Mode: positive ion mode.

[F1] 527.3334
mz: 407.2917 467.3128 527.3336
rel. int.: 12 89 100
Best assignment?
Tentatively CCOC(=O)CCC(C)C1CCC2C3CC(OC(C)=O)C4CC(OC(C)=O)CCC4(C)C3CCC12C or a related isomer (C30H48O6, [M+Na]+). Elutes at 7.8 min.
Ranked candidates for C30H48O6 [M+Na]+: CC(=O)OCCCC(C)C1CCC2C3CC(OC(C)=O)C4CC(OC(C)=O)CCC4(C)C3CCC12C, p=0.15 | CCOC(=O)CCC(C)C1CCC2C3CC(OC(C)=O)C4CC(OC(C)=O)CCC4(C)C3CCC12C, p=0.12 | CCOC(=O)CCC(C)C1CCC2C3C(OC(C)=O)CC4CC(OC(C)=O)CCC4(C)C3CCC12C, p=0.04 | none of these, p=0.69
Annotated peaks: 407.2917 C26H40NaO2+ | 467.3128 C28H44NaO4+ loss of C2H4O2 | 527.3336 C30H48NaO6+ precursor

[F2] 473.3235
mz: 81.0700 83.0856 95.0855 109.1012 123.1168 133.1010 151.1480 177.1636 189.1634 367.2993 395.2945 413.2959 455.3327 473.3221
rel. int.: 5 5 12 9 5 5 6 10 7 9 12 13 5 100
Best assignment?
Small ions: 151.1480 C11H19+, 109.1012 C8H13+, 95.0855 C7H11+, 83.0856 C6H11+, 81.0700 C6H9+. Elutes at 7.8 min.

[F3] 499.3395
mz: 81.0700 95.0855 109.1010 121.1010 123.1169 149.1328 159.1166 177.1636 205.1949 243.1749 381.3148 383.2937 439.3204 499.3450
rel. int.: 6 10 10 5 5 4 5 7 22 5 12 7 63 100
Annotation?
Small ions: 159.1166 C12H15+, 149.1328 C11H17+, 109.1010 C8H13+, 95.0855 C7H11+, 81.0700 C6H9+. Candidate ion formulas, none certain: C31H47O5+ (100% of fragment height). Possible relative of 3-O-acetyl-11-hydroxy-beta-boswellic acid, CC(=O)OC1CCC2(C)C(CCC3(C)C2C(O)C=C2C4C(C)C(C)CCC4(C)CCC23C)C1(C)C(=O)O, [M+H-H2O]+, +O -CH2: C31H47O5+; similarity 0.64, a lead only. Elutes at 7.8 min.

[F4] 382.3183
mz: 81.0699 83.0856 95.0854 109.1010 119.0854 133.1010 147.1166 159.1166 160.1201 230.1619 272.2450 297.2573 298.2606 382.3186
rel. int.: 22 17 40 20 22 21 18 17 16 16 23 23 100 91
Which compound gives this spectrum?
Tentative composition C27H41O+. The selected precursor is its M+1 isotope peak. Elutes at 7.9 min.

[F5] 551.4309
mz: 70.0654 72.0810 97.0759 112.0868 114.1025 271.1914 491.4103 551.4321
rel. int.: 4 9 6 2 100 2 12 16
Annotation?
Losses from the precursor: C2H4O2 to 491.4103. Small ions: 114.1025 C5H12N3+, 97.0759 C5H9N2+, 72.0810 C4H10N+. Candidate ion formulas, none certain: C34H55N4O2+ (95% of fragment height). Elutes at 7.9 min.

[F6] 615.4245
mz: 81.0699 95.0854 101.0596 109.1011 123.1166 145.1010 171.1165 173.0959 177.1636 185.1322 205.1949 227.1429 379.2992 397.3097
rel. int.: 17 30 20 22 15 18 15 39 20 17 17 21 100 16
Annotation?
Ion C37H59O7+, likely [M+H]+ of C37H58O7; structure open. Likely class: Prenol lipids. Elutes at 7.9 min.
Annotated peaks: 81.0699 C6H9+ | 95.0854 C7H11+ | 101.0596 C5H9O2+ | 109.1011 C8H13+ | 145.1010 C11H13+ | 171.1165 C13H15+ | 173.0959 C12H13O+ | 177.1636 C13H21+ | 185.1322 C14H17+ | 205.1949 C15H25+ | 227.1429 C16H19O+ | 379.2992 C27H39O+ | 397.3097 C27H41O2+

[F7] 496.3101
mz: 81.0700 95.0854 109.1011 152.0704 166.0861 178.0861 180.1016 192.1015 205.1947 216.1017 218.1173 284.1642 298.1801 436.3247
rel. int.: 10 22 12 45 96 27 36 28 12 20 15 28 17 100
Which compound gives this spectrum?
Small ions: 152.0704 C8H10NO2+, 109.1011 C8H13+, 95.0854 C7H11+, 81.0700 C6H9+. Candidate ion formulas, none certain: C23H46NO10+ (87% of fragment height). Elutes at 7.9 min.

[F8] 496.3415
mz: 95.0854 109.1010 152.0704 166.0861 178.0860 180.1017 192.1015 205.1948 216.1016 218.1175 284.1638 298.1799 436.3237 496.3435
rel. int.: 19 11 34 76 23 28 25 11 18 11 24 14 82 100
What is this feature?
The ion is C31H46NO4+. Elutes at 8.1 min.
Annotated peaks: 95.0854 C7H11+ | 109.1010 C8H13+ | 152.0704 C8H10NO2+ | 166.0861 C9H12NO2+ | 178.0860 C10H12NO2+ | 180.1017 C10H14NO2+ | 192.1015 C11H14NO2+ | 205.1948 C15H25+ | 216.1016 C13H14NO2+ | 218.1175 C13H16NO2+ | 284.1638 C18H22NO2+ | 298.1799 C19H24NO2+ | 496.3435 C31H46NO4+ precursor

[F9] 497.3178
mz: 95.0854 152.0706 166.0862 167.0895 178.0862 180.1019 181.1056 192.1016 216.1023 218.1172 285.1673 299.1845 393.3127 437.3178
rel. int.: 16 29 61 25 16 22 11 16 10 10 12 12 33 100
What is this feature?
Small ions: 166.0862 C9H12NO2+, 152.0706 C8H10NO2+, 95.0854 C7H11+. Elutes at 8.1 min.

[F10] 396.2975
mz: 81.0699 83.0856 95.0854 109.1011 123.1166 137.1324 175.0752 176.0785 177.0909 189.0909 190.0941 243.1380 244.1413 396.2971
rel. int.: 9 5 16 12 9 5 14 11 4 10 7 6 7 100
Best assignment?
Tentative composition C27H39O2+. The selected precursor is its M+1 isotope peak. Elutes at 8.1 min.

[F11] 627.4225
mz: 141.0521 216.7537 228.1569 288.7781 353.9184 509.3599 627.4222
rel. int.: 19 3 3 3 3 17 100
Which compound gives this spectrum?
Tentative composition C36H60NaO7+. Likely class: Prenol lipids. Elutes at 8.2 min.
Annotated peaks: 141.0521 C5H10NaO3+ | 627.4222 C36H60NaO7+ precursor

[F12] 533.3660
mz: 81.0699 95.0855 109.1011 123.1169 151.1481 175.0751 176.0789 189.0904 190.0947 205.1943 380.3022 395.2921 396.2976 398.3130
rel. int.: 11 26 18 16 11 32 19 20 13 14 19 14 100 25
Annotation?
Tentative composition C31H50NO6+. The selected precursor is its M+1 isotope peak. Elutes at 8.3 min.

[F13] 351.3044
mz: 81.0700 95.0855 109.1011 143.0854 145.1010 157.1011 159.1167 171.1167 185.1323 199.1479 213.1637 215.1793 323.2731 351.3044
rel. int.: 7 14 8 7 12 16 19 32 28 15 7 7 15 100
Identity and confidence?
Tentative composition C26H39+. Elutes at 8.3 min.
Annotated peaks: 81.0700 C6H9+ | 95.0855 C7H11+ | 109.1011 C8H13+ | 143.0854 C11H11+ | 145.1010 C11H13+ | 157.1011 C12H13+ | 159.1167 C12H15+ | 171.1167 C13H15+ | 185.1323 C14H17+ | 199.1479 C15H19+ | 213.1637 C16H21+ | 215.1793 C16H23+ | 323.2731 C24H35+ loss of C2H4 | 351.3044 C26H39+ precursor

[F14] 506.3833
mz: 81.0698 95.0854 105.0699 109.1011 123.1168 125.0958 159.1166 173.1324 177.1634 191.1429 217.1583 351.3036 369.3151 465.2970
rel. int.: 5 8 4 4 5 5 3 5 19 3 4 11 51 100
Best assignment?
Tentative composition C30H52NO5+. Some main peaks are unassigned, so the spectrum may be mixed. Elutes at 8.3 min.

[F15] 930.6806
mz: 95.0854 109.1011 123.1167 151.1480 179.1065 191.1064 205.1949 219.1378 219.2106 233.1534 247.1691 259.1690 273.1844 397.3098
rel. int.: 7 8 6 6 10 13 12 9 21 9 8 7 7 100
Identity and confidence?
Ion C58H92NO8+, likely [2M+NH4]+ of C29H44O4; structure open. Another ion of the same compound would help confirm this. Elutes at 8.6 min.
Annotated peaks: 95.0854 C7H11+ | 109.1011 C8H13+ | 151.1480 C11H19+ | 179.1065 C11H15O2+ | 191.1064 C12H15O2+ | 205.1949 C15H25+ | 219.1378 C14H19O2+ | 219.2106 C16H27+ | 233.1534 C15H21O2+ | 247.1691 C16H23O2+ | 259.1690 C17H23O2+ | 273.1844 C18H25O2+ | 397.3098 C27H41O2+

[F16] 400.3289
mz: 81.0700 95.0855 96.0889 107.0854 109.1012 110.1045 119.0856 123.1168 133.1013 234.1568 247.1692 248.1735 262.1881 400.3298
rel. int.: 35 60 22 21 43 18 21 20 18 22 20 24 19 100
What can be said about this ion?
Tentative composition C27H43O2+. The selected precursor is its M+1 isotope peak. Elutes at 8.7 min.

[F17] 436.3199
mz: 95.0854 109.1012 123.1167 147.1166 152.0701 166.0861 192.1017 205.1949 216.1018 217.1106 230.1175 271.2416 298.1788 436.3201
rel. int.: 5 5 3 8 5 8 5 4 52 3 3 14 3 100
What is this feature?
Tentative composition C29H42NO2+. Elutes at 8.7 min.
Annotated peaks: 95.0854 C7H11+ | 109.1012 C8H13+ | 147.1166 C11H15+ | 152.0701 C8H10NO2+ | 166.0861 C9H12NO2+ | 192.1017 C11H14NO2+ | 205.1949 C15H25+ | 216.1018 C13H14NO2+ | 230.1175 C14H16NO2+ | 271.2416 C20H31+ | 298.1788 C19H24NO2+ | 436.3201 C29H42NO2+ precursor

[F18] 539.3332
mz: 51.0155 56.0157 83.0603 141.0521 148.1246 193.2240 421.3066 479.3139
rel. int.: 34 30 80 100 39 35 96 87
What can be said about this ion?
Tentative composition C31H48NaO6+. Elutes at 8.9 min.
Annotated peaks: 141.0521 C5H10NaO3+ | 148.1246 C11H16+• | 421.3066 C27H42NaO2+

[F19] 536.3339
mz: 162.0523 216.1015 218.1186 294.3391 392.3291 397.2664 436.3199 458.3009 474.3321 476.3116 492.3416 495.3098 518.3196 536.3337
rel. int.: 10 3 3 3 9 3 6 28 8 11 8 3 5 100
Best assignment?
Tentative composition C31H47NNaO5+. Elutes at 9.0 min.
Ranked candidates for C31H47NO5 [M+Na]+: CC(=O)OC1CC2(C)C(CC(N)C3C4(C)CCC(O)C(C)C4CCC32C)C1=C(C=CC=C(C)C)C(=O)O, p=0.18 | CC(=O)OC1CC2(C)C(C1=C(C=CC=C(C)C)C(=O)O)C(N)CC1C3(C)CCC(O)C(C)C3CCC12C, p=0.14 | CC(=O)OC1CCC2(C)C(CCC3(C)C2CCC2C4C5(CCC4(C(C)=NO)OC5=O)CCC23C)C1(C)C, p=0.04 | Daphnezomine D, CC(=O)OC1CCC2(C)OC(O)C1(C)C2CCC12C3=[N+]([O-])C4C(CCC45CCCC51)C2CCC3C(C)C, p=0.03 | none of these, p=0.61
Annotated peaks: 162.0523 C7H9NNaO2+ | 216.1015 C13H14NO2+ | 436.3199 C29H42NO2+ | 458.3009 C29H41NNaO2+ loss of C2H6O3 | 474.3321 C30H45NNaO2+ loss of CH2O3 | 476.3116 C29H43NNaO3+ loss of C2H4O2 | 495.3098 C31H43O5+ loss of H4NNa | 536.3337 C31H47NNaO5+ precursor

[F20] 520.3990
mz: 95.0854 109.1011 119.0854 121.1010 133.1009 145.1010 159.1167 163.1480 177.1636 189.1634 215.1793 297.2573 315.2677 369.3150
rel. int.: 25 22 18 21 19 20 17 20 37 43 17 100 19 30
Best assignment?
Ion C31H54NO5+, likely [M+NH4]+ of C31H50O5; structure open. Elutes at 9.0 min.
Annotated peaks: 95.0854 C7H11+ | 109.1011 C8H13+ | 119.0854 C9H11+ | 145.1010 C11H13+ | 159.1167 C12H15+ | 163.1480 C12H19+ | 177.1636 C13H21+ | 189.1634 C14H21+ | 215.1793 C16H23+ | 297.2573 C22H33+ | 315.2677 C22H35O+ | 369.3150 C26H41O+

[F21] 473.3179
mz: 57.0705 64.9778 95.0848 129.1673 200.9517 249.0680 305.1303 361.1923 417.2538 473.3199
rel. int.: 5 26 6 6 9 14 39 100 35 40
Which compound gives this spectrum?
Ion C29H46O3P+, likely [M+H]+ of C29H45O3P; structure open. Likely class: Benzene and substituted derivatives. Elutes at 9.1 min.
Ranked candidates for C29H45O3P [M+H]+: CC(C)(C)c1ccc(OP(C)(=O)Oc2ccc(C(C)(C)C)cc2C(C)(C)C)c(C(C)(C)C)c1, p=0.25 | bis(2,4-ditert-butylphenyl) methyl phosphite, COP(Oc1ccc(C(C)(C)C)cc1C(C)(C)C)Oc1ccc(C(C)(C)C)cc1C(C)(C)C, p=0.14 | Cc1cc(C(C)(C)C)c(OP(O)Oc2ccc(C(C)(C)C)cc2C(C)(C)C)c(C(C)(C)C)c1, p=0.11 | none of these, p=0.50
Annotated peaks: 57.0705 C4H9+ | 95.0848 C7H11+ | 249.0680 C13H14O3P+ | 305.1303 C17H22O3P+ | 361.1923 C21H30O3P+ | 417.2538 C25H38O3P+ loss of C4H8 | 473.3199 C29H46O3P+ precursor

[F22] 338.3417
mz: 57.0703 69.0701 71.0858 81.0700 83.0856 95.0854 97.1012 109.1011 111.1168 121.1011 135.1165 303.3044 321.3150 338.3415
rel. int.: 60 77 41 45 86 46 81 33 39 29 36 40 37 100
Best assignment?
Ion C22H44NO+, likely [M+H]+ of C22H43NO; structure open. Likely class: Fatty Acyls. Elutes at 9.1 min.
Annotated peaks: 57.0703 C4H9+ | 69.0701 C5H9+ | 71.0858 C5H11+ | 81.0700 C6H9+ | 83.0856 C6H11+ | 95.0854 C7H11+ | 97.1012 C7H13+ | 109.1011 C8H13+ | 111.1168 C8H15+ | 303.3044 C22H39+ loss of H2O + NH3 | 321.3150 C22H41O+ loss of NH3 | 338.3415 C22H44NO+ precursor

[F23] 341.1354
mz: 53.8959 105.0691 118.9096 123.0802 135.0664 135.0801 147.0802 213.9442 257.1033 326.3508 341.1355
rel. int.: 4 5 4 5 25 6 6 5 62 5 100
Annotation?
Tentative composition C16H17N6O3+. This scan alone may not settle the call. Elutes at 9.6 min.
Ranked candidates for C16H16N6O3 [M+H]+: clathridimine, CN1C(=N)NC(=Nc2nc(Cc3ccc4c(c3)OCO4)cn2C)C1=O, p=0.16 | Cc1noc(CNc2ncc(Cc3ccc4c(c3)OCO4)c(N)n2)n1 (in silico), p=0.03 | none of these, p=0.81
Annotated peaks: 105.0691 C8H9+ | 123.0802 C8H11O+ | 135.0664 C6H7N4+ | 135.0801 C9H11O+ | 147.0802 C10H11O+ | 257.1033 C13H13N4O2+ loss of C3H4N2O | 341.1355 C16H17N6O3+ precursor

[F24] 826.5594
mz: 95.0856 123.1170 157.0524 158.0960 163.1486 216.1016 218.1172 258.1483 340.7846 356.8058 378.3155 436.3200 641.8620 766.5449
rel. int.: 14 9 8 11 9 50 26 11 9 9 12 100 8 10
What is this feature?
Small ions: 158.0960 C11H12N+, 95.0856 C7H11+. Elutes at 9.9 min.

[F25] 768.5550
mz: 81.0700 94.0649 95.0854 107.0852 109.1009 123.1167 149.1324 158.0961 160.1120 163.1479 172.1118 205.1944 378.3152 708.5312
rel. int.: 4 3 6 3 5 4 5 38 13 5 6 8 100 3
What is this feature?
Small ions: 172.1118 C12H14N+, 160.1120 C11H14N+, 158.0961 C11H12N+, 149.1324 C11H17+, 95.0854 C7H11+. Elutes at 9.9 min.

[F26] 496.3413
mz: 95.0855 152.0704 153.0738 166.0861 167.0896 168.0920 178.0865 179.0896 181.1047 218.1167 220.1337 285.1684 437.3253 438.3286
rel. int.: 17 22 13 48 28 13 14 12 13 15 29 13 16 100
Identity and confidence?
The ion is C31H46NO4+. This scan alone may not settle the call. Some main peaks are unassigned, so the spectrum may be mixed. Elutes at 9.9 min.

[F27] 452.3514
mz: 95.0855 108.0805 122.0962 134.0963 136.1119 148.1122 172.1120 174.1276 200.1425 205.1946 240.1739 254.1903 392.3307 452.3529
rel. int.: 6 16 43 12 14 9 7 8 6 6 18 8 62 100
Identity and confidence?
Ion C30H46NO2+, likely [M+H]+ of C30H45NO2; structure open. Elutes at 10.0 min.
Annotated peaks: 95.0855 C7H11+ | 108.0805 C7H10N+ | 122.0962 C8H12N+ | 134.0963 C9H12N+ | 136.1119 C9H14N+ | 148.1122 C10H14N+ | 172.1120 C12H14N+ | 174.1276 C12H16N+ | 200.1425 C14H18N+ | 205.1946 C15H25+ | 240.1739 C17H22N+ | 254.1903 C18H24N+ | 392.3307 C28H42N+ loss of C2H4O2 | 452.3529 C30H46NO2+ precursor

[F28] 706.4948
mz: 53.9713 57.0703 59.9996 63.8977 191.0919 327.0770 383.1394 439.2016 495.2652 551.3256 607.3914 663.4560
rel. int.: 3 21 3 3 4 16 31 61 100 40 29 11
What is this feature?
Small ions: 57.0703 C4H9+. Candidate ion formulas, none certain: C44H69NO4P+ (83% of fragment height). Elutes at 10.6 min.

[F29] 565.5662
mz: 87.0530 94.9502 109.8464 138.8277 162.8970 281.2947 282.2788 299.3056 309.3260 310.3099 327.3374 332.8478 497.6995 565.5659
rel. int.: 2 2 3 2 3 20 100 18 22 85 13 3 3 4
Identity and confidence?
Likely N-[2-(hexadecanoylamino)ethyl]octadecanamide, CCCCCCCCCCCCCCCCCC(=O)NCCNC(=O)CCCCCCCCCCCCCCC or a close isomer (C36H72N2O2, [M+H]+). Elutes at 10.6 min.
Ranked candidates for C36H72N2O2 [M+H]+: N-[2-(hexadecanoylamino)ethyl]octadecanamide, CCCCCCCCCCCCCCCCCC(=O)NCCNC(=O)CCCCCCCCCCCCCCC, p=0.73 | none of these, p=0.27
Annotated peaks: 281.2947 C18H37N2+ | 282.2788 C18H36NO+ | 299.3056 C18H39N2O+ | 309.3260 C20H41N2+ | 310.3099 C20H40NO+ | 327.3374 C20H43N2O+ | 565.5659 C36H73N2O2+ precursor

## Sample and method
Source given for the study: environmental samples
Instrument: Q Exactive
Study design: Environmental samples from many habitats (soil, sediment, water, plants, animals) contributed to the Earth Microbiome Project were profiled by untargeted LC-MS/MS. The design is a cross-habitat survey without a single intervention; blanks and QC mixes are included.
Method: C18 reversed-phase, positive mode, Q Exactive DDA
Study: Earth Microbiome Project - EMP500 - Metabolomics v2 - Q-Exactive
